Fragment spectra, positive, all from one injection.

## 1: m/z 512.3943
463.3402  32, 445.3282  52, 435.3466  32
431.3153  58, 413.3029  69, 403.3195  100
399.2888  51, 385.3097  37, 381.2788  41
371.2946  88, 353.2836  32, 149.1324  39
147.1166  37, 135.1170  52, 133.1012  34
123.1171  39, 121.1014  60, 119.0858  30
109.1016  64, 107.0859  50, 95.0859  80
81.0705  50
Ion C29H54NO6+, likely [M+NH4]+ of C29H50O6; structure open. It comes off at 11.7 min.

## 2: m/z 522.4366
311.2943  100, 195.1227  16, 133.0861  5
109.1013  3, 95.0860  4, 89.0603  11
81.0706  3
Ion formula C28H60NO7+; adduct and structure open. Much of the strong signal is not assigned to this ion. It comes off at 11.8 min.

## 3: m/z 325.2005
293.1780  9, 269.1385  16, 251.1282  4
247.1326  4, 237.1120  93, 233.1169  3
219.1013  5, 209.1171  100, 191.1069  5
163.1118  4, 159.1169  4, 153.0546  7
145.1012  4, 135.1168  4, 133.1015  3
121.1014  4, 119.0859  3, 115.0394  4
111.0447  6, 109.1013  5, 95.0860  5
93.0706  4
Ion C18H29O5+, likely [M+H]+ of C18H28O5; structure open. It comes off at 12.3 min.

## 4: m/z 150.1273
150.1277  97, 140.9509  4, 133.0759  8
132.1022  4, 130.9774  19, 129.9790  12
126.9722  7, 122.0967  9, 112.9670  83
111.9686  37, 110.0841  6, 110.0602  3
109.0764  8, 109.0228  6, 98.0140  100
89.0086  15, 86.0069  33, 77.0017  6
Small ions: 122.0967 C8H12N+. It comes off at 13.1 min.

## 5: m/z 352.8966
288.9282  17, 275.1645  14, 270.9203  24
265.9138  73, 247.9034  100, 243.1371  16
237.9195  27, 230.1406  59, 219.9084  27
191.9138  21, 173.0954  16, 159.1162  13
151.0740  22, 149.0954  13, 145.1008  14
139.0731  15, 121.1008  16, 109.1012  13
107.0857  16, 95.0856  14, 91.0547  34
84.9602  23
Small ions: 109.1012 C8H13+, 107.0857 C8H11+, 95.0856 C7H11+, 91.0547 C7H7+. Commonly read as 91.0547 (benzyl or tropylium), though other structures fit. It comes off at 13.1 min.

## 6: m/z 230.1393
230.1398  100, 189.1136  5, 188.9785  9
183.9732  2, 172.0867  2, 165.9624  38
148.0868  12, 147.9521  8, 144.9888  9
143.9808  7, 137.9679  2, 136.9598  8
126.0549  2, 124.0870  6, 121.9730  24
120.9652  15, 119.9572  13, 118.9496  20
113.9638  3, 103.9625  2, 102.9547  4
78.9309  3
Small ions: 172.0867 C10H10N3+, 148.0868 C8H10N3+, 124.0870 C6H10N3+. It comes off at 13.1 min.

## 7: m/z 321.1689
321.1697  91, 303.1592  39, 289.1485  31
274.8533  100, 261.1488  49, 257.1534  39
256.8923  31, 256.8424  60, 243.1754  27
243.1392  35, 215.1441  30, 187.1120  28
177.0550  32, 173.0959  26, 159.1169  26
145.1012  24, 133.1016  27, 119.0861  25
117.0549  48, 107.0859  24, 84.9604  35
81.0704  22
Ion formula probably C18H25O5+. It comes off at 13.1 min.

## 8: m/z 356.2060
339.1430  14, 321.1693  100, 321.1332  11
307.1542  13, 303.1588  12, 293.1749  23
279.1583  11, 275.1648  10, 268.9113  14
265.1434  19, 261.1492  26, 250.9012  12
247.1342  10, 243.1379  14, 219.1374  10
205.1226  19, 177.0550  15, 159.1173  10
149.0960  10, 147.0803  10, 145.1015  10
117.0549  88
Ion C18H30NO6+, likely [M+NH4]+ of C18H26O6; structure open. It comes off at 13.3 min.

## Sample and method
Source given for the study: environmental samples
Mass spectrometer: Q Exactive
Preparation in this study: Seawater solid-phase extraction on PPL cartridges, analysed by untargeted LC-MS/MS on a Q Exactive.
Material: coastal sea water DOM
Extract: PPL solid-phase extraction
Title: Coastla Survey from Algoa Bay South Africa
